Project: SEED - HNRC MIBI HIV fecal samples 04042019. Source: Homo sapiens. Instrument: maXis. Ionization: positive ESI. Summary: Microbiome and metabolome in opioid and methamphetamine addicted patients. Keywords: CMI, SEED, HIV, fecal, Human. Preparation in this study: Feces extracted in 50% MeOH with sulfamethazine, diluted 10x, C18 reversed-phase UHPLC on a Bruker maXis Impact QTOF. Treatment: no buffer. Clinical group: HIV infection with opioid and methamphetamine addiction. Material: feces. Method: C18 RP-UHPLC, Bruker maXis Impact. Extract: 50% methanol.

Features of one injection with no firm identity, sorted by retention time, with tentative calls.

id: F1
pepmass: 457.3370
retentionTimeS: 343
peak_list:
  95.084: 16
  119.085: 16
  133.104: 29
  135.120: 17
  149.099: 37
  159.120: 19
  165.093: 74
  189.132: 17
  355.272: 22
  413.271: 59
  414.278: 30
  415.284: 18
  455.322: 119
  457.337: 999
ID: Fragments with one fitting formula: 119.085 C9H11+.

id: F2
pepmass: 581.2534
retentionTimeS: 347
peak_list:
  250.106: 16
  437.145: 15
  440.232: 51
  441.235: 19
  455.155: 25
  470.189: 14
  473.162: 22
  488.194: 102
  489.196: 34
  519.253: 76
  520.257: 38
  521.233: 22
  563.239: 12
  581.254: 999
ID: Losses from the precursor: H2O to 563.239, C2H4O2 to 521.233, C2H8NO4P to 440.232. Candidate ion formulas, none certain: C28H41N2O9S+ (score 0.19, explains 97%).

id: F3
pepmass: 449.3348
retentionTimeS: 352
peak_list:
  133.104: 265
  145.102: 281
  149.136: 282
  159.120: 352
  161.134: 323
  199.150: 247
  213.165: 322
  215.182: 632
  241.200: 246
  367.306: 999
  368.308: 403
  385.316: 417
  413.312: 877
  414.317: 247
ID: Losses from the precursor: 2 H2O to 413.312, CH2O2 + H2O to 385.316. Fragments with one fitting formula: 145.102 C11H13+.
